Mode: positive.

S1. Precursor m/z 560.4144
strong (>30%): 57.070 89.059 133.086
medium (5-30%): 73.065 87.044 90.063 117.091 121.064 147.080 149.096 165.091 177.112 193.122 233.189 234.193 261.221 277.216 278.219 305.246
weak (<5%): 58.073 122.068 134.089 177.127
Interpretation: Tentatively CCOCCOCCOCCOCCOCCOCCOCCOc1ccc(C(C)(C)CC(C)(C)C)cc1 (C30H54O8, [M+NH4]+). Class: Benzene and substituted derivatives. Confidence 0.53. Eluted at 9.5 min.
Annotated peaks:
305.246: C20H33O2+
277.216: C18H29O2+
261.221: C18H29O+
233.189: C16H25O+
193.122: C12H17O2+
165.091: C10H13O2+
149.096: C10H13O+
147.080: C10H11O+
121.064: C8H9O+
117.091: C6H13O2+
87.044: C4H7O2+
73.065: C4H9O+
57.070: C4H9+
Possible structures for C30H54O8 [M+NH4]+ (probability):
CCOCCOCCOCCOCCOCCOCCOCCOc1ccc(C(C)(C)CC(C)(C)C)cc1 (0.53)
none of these (0.47)

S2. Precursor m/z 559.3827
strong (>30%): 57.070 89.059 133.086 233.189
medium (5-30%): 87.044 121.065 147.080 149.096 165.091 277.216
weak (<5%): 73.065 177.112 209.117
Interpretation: [M+H]+ of C30H54O9, probably Anapoe-X-114, CC(C)(C)CC(C)(C)c1ccc(OCCOCCOCCOCCOCCOCCOCCOCCO)cc1. Confidence 0.70. Eluted at 9.5 min.
Annotated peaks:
277.216: C18H29O2+ (piece *CCOCCOc1ccc(C(C)(C)CC(C)(C)C)cc1)
233.189: C16H25O+ (piece *CCOc1ccc(C(C)(C)CC(C)(C)C)cc1)
177.112: C8H17O4+ (piece *CCOCCOCCOCCO)
165.091: C10H13O2+
149.096: C10H13O+
147.080: C10H11O+
133.086: C6H13O3+ (piece *CCOCCOCCO)
121.065: C8H9O+
89.059: C4H9O2+ (piece *CCOCCO)
87.044: C4H7O2+
57.070: C4H9+ (piece *C(C)(C)C)
Possible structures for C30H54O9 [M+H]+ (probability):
Anapoe-X-114, CC(C)(C)CC(C)(C)c1ccc(OCCOCCOCCOCCOCCOCCOCCOCCO)cc1 (0.70)
none of these (0.30)

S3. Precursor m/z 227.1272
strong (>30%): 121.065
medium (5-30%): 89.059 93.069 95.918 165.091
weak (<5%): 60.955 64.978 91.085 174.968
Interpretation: Tentatively 2-[2-(2-phenoxyethoxy)ethoxy]ethanol, OCCOCCOCCOc1ccccc1 (C12H18O4, [M+H]+). Class: Phenol ethers. Confidence 0.52. Eluted at 9.5 min.
Annotated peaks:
165.091: C10H13O2+
121.065: C8H9O+
93.069: C7H9+
89.059: C4H9O2+
Possible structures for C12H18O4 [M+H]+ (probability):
2-[2-(2-phenoxyethoxy)ethoxy]ethanol, OCCOCCOCCOc1ccccc1 (0.52)
none of these (0.48)

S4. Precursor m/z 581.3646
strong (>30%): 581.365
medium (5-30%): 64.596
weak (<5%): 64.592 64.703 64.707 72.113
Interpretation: Ion formula C30H54NaO9+; adduct and structure open. Another ion of the same compound would help confirm this. Eluted at 9.5 min.

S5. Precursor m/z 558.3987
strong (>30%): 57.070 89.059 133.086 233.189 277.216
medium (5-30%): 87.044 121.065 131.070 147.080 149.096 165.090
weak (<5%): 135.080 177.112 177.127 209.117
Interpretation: Best ion formula, uncertain: C30H56NO8+. Confidence 0.82. Eluted at 9.6 min.
Annotated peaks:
277.216: C18H29O2+
233.189: C16H25O+
165.090: C10H13O2+
149.096: C10H13O+
147.080: C10H11O+
131.070: C6H11O3+
121.065: C8H9O+
87.044: C4H7O2+
57.070: C4H9+

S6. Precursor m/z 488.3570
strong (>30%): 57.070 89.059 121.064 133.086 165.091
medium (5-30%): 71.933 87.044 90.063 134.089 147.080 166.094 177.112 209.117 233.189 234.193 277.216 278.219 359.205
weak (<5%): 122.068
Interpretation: [M+NH4]+ of C26H46O7; a weak lead is CC(C)(C)CC(C)(C)c1ccc(OCCOCCOCCOCCOCCOCCO)cc1 or something close to it. Class: Benzene and substituted derivatives. Confidence 0.53. Eluted at 9.6 min.
Annotated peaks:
359.205: C18H31O7+
233.189: C16H25O+
209.117: C12H17O3+
165.091: C10H13O2+
147.080: C10H11O+
121.064: C8H9O+
87.044: C4H7O2+
57.070: C4H9+
Possible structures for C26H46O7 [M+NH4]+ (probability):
CC(C)(C)CC(C)(C)c1ccc(OCCOCCOCCOCCOCCOCCO)cc1 (0.45)
none of these (0.55)

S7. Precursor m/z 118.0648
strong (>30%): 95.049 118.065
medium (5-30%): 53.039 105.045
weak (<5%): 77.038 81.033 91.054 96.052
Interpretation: Best ion formula, uncertain: C8H8N+. Eluted at 9.7 min.

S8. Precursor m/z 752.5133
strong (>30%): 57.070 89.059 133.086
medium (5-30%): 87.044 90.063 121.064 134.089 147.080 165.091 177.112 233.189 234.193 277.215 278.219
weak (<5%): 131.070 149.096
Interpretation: [M+NH4]+ of C38H70O13, probably CC(C)(C)CC(C)(C)c1ccc(OCCOCCOCCOCCOCCOCCOCCOCCOCCOCCOCCOCCO)cc1. Class: Benzene and substituted derivatives. Confidence 0.75. Eluted at 9.7 min.
Annotated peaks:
277.215: C18H29O2+ (piece *CCOCCOc1ccc(C(C)(C)CC(C)(C)C)cc1)
233.189: C16H25O+ (piece *CCOc1ccc(C(C)(C)CC(C)(C)C)cc1)
177.112: C8H17O4+ (piece *CCOCCOCCOCCO)
165.091: C10H13O2+
149.096: C10H13O+
147.080: C10H11O+
133.086: C6H13O3+ (piece *CCOCCOCCO)
131.070: C6H11O3+
121.064: C8H9O+
89.059: C4H9O2+ (piece *CCOCCO)
87.044: C4H7O2+
57.070: C4H9+ (piece *C(C)(C)C)
Possible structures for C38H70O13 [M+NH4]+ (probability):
CC(C)(C)CC(C)(C)c1ccc(OCCOCCOCCOCCOCCOCCOCCOCCOCCOCCOCCOCCO)cc1 (0.75)
CCCCCCCCc1ccc(OCCOCCOCCOCCOCCOCCOCCOCCOCCOCCOCCOCCO)cc1 (0.04)
none of these (0.21)

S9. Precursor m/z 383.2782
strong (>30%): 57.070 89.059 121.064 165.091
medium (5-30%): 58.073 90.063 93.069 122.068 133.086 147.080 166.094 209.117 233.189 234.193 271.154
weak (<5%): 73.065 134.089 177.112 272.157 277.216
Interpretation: [M+H]+ of C22H38O5, probably Triton X-45(n=4), CC(C)(C)CC(C)(C)c1ccc(OCCOCCOCCOCCO)cc1. Class: Benzene and substituted derivatives. Confidence 0.76. Eluted at 9.8 min.
Annotated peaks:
277.216: C18H29O2+ (piece *CCOCCOc1ccc(C(C)(C)CC(C)(C)C)cc1)
271.154: C14H23O5+ (piece *c1ccc(OCCOCCOCCOCCO)cc1)
233.189: C16H25O+ (piece *CCOc1ccc(C(C)(C)CC(C)(C)C)cc1)
209.117: C12H17O3+
165.091: C10H13O2+
147.080: C10H11O+
121.064: C8H9O+
93.069: C7H9+
57.070: C4H9+ (piece *C(C)(C)C)
Possible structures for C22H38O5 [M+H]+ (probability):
Triton X-45(n=4), CC(C)(C)CC(C)(C)c1ccc(OCCOCCOCCOCCO)cc1 (0.76)
none of these (0.24)

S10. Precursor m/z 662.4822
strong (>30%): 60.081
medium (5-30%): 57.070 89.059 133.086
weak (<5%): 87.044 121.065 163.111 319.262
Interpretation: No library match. Formula candidates: C35H68NO10+ (score 0.77, explains 91%). Assuming C35H68NO10+: peaks explained: 121.065 C8H9O+, 87.044 C4H7O2+, 57.070 C4H9+. Eluted at 9.8 min.

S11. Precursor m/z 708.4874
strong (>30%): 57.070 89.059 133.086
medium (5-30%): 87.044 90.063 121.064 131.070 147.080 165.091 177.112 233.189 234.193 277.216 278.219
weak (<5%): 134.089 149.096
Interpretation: [M+NH4]+ of C36H66O12, probably Octoxynol-11, CC(C)(C)CC(C)(C)c1ccc(OCCOCCOCCOCCOCCOCCOCCOCCOCCOCCOCCO)cc1. Confidence 0.76. Eluted at 9.8 min.
Annotated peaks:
277.216: C18H29O2+ (piece *CCOCCOc1ccc(C(C)(C)CC(C)(C)C)cc1)
233.189: C16H25O+ (piece *CCOc1ccc(C(C)(C)CC(C)(C)C)cc1)
177.112: C8H17O4+ (piece *CCOCCOCCOCCO)
165.091: C10H13O2+
149.096: C10H13O+
147.080: C10H11O+
133.086: C6H13O3+ (piece *CCOCCOCCO)
131.070: C6H11O3+
121.064: C8H9O+
89.059: C4H9O2+ (piece *CCOCCO)
87.044: C4H7O2+
57.070: C4H9+ (piece *C(C)(C)C)
Possible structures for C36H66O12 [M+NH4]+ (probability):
Octoxynol-11, CC(C)(C)CC(C)(C)c1ccc(OCCOCCOCCOCCOCCOCCOCCOCCOCCOCCOCCO)cc1 (0.76)
CCCCCCCCc1ccc(OCCOCCOCCOCCOCCOCCOCCOCCOCCOCCOCCO)cc1 (0.03)
none of these (0.21)

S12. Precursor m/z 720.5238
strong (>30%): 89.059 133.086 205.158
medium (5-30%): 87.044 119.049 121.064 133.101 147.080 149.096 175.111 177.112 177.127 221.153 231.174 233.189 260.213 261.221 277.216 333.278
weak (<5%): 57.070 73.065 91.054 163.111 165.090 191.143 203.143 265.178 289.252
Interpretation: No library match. Formula candidates: C38H74NO11+ (score 0.69, explains 100%). Assuming C38H74NO11+: peaks explained: 333.278 C22H37O2+, 277.216 C18H29O2+, 261.221 C18H29O+, 233.189 C16H25O+, 231.174 C16H23O+, 221.153 C14H21O2+, 205.158 C14H21O+, 177.127 C12H17O+, 175.111 C12H15O+, 165.090 C10H13O2+, 149.096 C10H13O+, 147.080 C10H11O+, 133.101 C10H13+, 121.064 C8H9O+, 119.049 C8H7O+, 87.044 C4H7O2+. Eluted at 9.8 min.

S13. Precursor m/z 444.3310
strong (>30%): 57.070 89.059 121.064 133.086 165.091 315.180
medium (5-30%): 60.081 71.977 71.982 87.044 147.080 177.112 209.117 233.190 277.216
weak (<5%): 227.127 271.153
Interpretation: [M+NH4]+ of C24H42O6, probably CC(C)(C)CC(C)(C)c1ccc(OCCOCCOCCOCCOCCO)cc1. Confidence 0.76. Eluted at 9.8 min.
Annotated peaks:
315.180: C16H27O6+ (piece *c1ccc(OCCOCCOCCOCCOCCO)cc1)
271.153: C14H23O5+
233.190: C16H25O+ (piece *CCOc1ccc(C(C)(C)CC(C)(C)C)cc1)
227.127: C12H19O4+
209.117: C12H17O3+
165.091: C10H13O2+
147.080: C10H11O+
121.064: C8H9O+
87.044: C4H7O2+
57.070: C4H9+ (piece *C(C)(C)C)
Possible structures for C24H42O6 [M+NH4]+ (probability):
CC(C)(C)CC(C)(C)c1ccc(OCCOCCOCCOCCOCCO)cc1 (0.76)
none of these (0.24)

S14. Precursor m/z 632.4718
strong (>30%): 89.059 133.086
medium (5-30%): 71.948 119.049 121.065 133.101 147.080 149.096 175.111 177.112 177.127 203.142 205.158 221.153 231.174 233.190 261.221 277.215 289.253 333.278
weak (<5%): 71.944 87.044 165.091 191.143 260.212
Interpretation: Likely formula C34H62O9 ([M+NH4]+, ion C34H66NO9+). Class: Benzene and substituted derivatives. This scan alone may not settle the call. Confidence 0.88. Eluted at 9.9 min.
Annotated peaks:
333.278: C22H37O2+
277.215: C18H29O2+
261.221: C18H29O+
233.190: C16H25O+
231.174: C16H23O+
221.153: C14H21O2+
205.158: C14H21O+
203.142: C14H19O+
191.143: C13H19O+
177.127: C12H17O+
175.111: C12H15O+
165.091: C10H13O2+
149.096: C10H13O+
147.080: C10H11O+
133.101: C10H13+
121.065: C8H9O+
119.049: C8H7O+
87.044: C4H7O2+

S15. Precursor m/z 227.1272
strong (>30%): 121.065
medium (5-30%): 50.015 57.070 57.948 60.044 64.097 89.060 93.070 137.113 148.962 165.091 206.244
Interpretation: Tentatively 2-[2-(2-phenoxyethoxy)ethoxy]ethanol, OCCOCCOCCOc1ccccc1 (C12H18O4, [M+H]+). Class: Phenol ethers. Confidence 0.51. Eluted at 9.9 min.
Annotated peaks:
165.091: C10H13O2+
121.065: C8H9O+
93.070: C7H9+
89.060: C4H9O2+
57.070: C4H9+
Possible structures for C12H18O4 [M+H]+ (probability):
2-[2-(2-phenoxyethoxy)ethoxy]ethanol, OCCOCCOCCOc1ccccc1 (0.51)
none of these (0.49)

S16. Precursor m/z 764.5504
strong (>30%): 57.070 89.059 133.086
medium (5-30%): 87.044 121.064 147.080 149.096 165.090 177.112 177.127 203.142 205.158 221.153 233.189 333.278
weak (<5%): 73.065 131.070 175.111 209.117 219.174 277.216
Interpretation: Likely formula C40H74O12 ([M+NH4]+, ion C40H78NO12+). Confidence 0.81. Eluted at 9.9 min.
Annotated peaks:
333.278: C22H37O2+
277.216: C18H29O2+
233.189: C16H25O+
221.153: C14H21O2+
219.174: C15H23O+
209.117: C12H17O3+
205.158: C14H21O+
203.142: C14H19O+
177.127: C12H17O+
177.112: C8H17O4+
165.090: C10H13O2+
149.096: C10H13O+
147.080: C10H11O+
133.086: C6H13O3+
131.070: C6H11O3+
121.064: C8H9O+
89.059: C4H9O2+
87.044: C4H7O2+
57.070: C4H9+

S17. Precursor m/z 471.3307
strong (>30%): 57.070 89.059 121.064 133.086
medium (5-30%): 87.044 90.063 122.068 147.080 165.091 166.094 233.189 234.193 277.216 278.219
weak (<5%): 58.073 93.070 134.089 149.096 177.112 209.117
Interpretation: Tentatively CC(C)(C)CC(C)(C)c1ccc(OCCOCCOCCOCCOCCOCCO)cc1 (C26H46O7, [M+H]+). Class: Benzene and substituted derivatives. Confidence 0.55. Eluted at 9.9 min.
Annotated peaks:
277.216: C18H29O2+
233.189: C16H25O+
165.091: C10H13O2+
147.080: C10H11O+
121.064: C8H9O+
93.070: C7H9+
87.044: C4H7O2+
57.070: C4H9+
Possible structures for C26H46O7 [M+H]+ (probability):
CC(C)(C)CC(C)(C)c1ccc(OCCOCCOCCOCCOCCOCCO)cc1 (0.55)
none of these (0.45)

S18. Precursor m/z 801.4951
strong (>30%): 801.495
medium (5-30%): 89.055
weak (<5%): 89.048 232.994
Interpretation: Ion formula C40H74NaO14+; adduct and structure open. Another ion of the same compound would help confirm this. Eluted at 9.9 min.

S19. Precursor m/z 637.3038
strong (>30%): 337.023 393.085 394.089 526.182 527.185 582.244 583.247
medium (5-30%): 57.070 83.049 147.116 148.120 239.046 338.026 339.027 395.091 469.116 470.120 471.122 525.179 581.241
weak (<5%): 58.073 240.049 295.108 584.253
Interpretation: Best ion formula, uncertain: C33H51O8P2+. Much of the strong signal is not assigned to this ion. Eluted at 10.0 min.

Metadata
Sample origin: Staphylococcus aureus
MS platform: Q Exactive Plus
Study design: Staphylococcus aureus lipoprotein Lpl1 from strain SA113 was digested with trypsin and the resulting lipopeptides analysed by LC-MS/MS to determine their lipid moiety structures (diacyl and triacyl).
This injection: strain: SA113; material: purified lipoprotein Lpl1 tryptic digest; extract: trypsin digest in MeOH/H2O 1:1
Title: Staphylococcus aureus lipopeptides
